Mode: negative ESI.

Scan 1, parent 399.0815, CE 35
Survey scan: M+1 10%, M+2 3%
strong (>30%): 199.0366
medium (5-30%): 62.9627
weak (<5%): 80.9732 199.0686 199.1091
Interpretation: The ion at 199.0366 would be the monomer if this is a proton-bound dimer. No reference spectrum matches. Formula candidates: C19H15N2O8-, score 0.09. Observed at 5.7 min.

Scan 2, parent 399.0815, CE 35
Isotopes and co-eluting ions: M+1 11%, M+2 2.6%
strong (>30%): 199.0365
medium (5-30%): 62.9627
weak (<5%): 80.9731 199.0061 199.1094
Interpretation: The ion at 199.0365 would be the monomer if this is a proton-bound dimer. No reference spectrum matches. Formula candidates: C12H20N2O11P-, score 0.13. Observed at 5.3 min.

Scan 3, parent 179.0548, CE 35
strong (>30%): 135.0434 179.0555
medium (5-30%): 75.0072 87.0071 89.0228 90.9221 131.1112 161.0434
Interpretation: Ion formula C6H11O6-; adduct and structure open. This scan alone may not settle the call. Much of the strong signal is not assigned to this ion. The spectrum may be mixed. Observed at 5.7 min.

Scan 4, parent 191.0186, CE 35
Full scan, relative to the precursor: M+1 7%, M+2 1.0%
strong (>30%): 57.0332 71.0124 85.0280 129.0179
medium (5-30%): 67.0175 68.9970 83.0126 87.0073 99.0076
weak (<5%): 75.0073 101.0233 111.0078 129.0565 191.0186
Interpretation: Ion formula C6H7O7-; adduct and structure open. Observed at 5.3 min.

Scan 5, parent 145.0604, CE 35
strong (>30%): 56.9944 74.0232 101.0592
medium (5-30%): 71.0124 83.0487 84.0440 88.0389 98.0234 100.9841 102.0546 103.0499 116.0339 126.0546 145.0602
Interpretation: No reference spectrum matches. No formula scored well. The spectrum may be mixed. Observed at 6.0 min.

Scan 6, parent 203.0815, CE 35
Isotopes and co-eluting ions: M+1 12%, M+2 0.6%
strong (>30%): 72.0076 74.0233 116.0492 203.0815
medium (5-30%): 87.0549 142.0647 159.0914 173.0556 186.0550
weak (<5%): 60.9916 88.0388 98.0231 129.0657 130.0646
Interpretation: Tentative composition C11H11N2O2-. The call may need more than this one scan. Observed at 5.0 min.

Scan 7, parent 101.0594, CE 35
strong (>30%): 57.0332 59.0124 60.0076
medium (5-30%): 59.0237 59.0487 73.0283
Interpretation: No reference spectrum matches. No formula scored well. Neutral losses: C3H6 to 59.0124. The spectrum may be mixed. Observed at 5.9 min.

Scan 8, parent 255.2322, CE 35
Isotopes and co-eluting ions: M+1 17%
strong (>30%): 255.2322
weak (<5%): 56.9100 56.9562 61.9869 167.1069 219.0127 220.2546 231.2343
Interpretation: Tentative composition C16H31O2-. Observed at 5.9 min.

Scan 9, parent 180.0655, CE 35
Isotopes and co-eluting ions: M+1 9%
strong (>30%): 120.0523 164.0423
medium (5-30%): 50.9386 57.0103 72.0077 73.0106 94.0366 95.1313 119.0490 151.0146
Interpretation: Ion formula C9H10NO3-; adduct and structure open. This scan alone may not settle the call. Much of the strong signal is not assigned to this ion. Observed at 5.9 min.

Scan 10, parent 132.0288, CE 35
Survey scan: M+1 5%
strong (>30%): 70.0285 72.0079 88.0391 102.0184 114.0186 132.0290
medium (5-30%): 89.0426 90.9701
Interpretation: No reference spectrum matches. No formula scored well. Neutral losses: H2O to 114.0186, CH2O to 102.0184, CO2 to 88.0391, C2H4O2 to 72.0079. Observed at 6.0 min.

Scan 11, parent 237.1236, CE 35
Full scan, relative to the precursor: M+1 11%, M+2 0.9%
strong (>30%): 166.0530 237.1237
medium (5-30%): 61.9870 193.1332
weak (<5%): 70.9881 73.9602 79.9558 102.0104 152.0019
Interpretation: Tentative composition C12H17N2O3-. This scan alone may not settle the call. Observed at 5.1 min.

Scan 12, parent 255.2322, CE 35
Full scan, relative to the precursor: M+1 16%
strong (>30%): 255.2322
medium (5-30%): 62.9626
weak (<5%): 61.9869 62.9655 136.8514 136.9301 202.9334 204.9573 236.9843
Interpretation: Tentative composition C16H31O2-. Observed at 5.5 min.

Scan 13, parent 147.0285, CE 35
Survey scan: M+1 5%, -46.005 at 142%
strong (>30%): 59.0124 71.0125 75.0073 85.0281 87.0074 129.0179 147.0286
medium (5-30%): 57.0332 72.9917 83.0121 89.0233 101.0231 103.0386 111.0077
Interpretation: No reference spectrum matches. No formula scored well. Neutral losses: H2O to 129.0179, CH2O2 to 101.0231, C2H4O2 to 87.0074, CH2O2 + H2O to 83.0121. Observed at 6.1 min.

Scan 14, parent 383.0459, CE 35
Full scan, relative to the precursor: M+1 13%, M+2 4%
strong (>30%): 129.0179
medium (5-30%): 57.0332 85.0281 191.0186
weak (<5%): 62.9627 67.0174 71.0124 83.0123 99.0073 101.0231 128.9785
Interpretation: Ion formula C12H15O14-; adduct and structure open. Another ion of the same compound would help confirm this. Observed at 5.6 min.

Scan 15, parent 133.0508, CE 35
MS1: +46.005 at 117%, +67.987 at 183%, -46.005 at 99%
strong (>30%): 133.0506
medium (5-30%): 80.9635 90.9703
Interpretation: Tentative composition C5H9O4-. This scan alone may not settle the call. Observed at 5.8 min.

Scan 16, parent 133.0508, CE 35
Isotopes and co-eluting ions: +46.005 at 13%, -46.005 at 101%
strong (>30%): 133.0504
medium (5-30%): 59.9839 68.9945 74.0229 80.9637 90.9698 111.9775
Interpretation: Tentative composition C5H9O4-. This scan alone may not settle the call. Observed at 4.9 min.

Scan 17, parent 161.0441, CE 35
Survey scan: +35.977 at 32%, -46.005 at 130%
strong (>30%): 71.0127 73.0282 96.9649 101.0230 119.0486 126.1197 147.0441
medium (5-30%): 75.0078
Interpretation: Tentative composition C6H9O5-. This scan alone may not settle the call. Much of the strong signal is not assigned to this ion. Observed at 5.1 min.

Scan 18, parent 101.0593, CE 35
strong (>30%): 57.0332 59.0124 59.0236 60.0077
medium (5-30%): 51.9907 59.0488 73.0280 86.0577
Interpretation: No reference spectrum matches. No formula scored well. Neutral losses: C3H6 to 59.0124. The spectrum may be mixed. Observed at 5.5 min.

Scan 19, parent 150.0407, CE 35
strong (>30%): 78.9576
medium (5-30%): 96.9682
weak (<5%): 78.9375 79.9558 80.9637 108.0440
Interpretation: Tentative composition C4H8NO5-. This scan alone may not settle the call. Much of the strong signal is not assigned to this ion. Observed at 5.7 min.

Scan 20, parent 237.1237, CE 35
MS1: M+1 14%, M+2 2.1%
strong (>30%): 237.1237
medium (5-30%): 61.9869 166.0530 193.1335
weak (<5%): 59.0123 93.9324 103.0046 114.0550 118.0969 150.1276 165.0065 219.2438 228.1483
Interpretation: Tentative composition C12H17N2O3-. This scan alone may not settle the call. Observed at 6.1 min.

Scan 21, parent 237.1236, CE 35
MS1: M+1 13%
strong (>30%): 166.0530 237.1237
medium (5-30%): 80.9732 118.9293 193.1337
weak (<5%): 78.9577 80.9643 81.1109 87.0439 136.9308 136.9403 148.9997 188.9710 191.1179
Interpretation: Tentative composition C12H17N2O3-. This scan alone may not settle the call. Observed at 5.7 min.

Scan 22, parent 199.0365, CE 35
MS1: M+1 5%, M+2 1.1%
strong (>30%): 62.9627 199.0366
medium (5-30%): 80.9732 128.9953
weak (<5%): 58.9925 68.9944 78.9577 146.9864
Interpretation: Tentative composition C5H12O6P-. Observed at 5.9 min.

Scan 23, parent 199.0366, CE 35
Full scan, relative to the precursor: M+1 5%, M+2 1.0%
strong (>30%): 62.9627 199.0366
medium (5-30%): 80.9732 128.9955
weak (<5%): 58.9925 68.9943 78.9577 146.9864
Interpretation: Tentative composition C5H12O6P-. Observed at 5.1 min.

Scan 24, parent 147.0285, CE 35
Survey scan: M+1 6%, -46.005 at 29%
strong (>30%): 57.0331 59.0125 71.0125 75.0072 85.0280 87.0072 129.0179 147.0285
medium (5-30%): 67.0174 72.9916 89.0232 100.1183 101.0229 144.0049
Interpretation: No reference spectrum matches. No formula scored well. Neutral losses: H2O to 129.0179, CH2O2 to 101.0229, C2H4O2 to 87.0072. Observed at 5.7 min.

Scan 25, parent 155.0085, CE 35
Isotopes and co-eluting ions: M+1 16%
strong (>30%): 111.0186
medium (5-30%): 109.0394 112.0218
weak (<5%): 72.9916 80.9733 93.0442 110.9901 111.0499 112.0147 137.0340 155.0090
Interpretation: Tentative composition C5H3N2O4-. The call may need more than this one scan. Observed at 5.2 min.

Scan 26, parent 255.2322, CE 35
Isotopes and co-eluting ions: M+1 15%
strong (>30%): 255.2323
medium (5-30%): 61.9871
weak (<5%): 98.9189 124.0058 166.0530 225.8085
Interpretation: Tentative composition C16H31O2-. Observed at 5.0 min.

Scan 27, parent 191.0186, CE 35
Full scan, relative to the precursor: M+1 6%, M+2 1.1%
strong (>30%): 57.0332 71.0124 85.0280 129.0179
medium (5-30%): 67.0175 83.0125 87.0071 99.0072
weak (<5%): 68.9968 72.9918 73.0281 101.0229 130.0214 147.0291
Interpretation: Ion formula C6H7O7-; adduct and structure open. Observed at 5.7 min.

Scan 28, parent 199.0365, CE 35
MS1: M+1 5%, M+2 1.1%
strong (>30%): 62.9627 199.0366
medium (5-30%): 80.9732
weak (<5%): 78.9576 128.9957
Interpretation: Tentative composition C5H12O6P-. Observed at 5.5 min.

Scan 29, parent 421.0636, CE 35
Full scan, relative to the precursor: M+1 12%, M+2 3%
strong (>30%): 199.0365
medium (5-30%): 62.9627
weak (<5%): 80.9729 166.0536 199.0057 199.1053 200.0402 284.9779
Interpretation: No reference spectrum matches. Formula candidates: C17H17N4O5S2-, score 0.15. Observed at 5.6 min.

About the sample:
Sample origin: Mus musculus
Mass spectrometer: Thermo Q Exactive Orbitrap
Time: embryonic day 10
Health: normal pregnancy (euglycemic)
Material: fetal brain
Treatment: 13C-glucose infusion of dam for 3 hours
Genotype: wild type dam
Sample: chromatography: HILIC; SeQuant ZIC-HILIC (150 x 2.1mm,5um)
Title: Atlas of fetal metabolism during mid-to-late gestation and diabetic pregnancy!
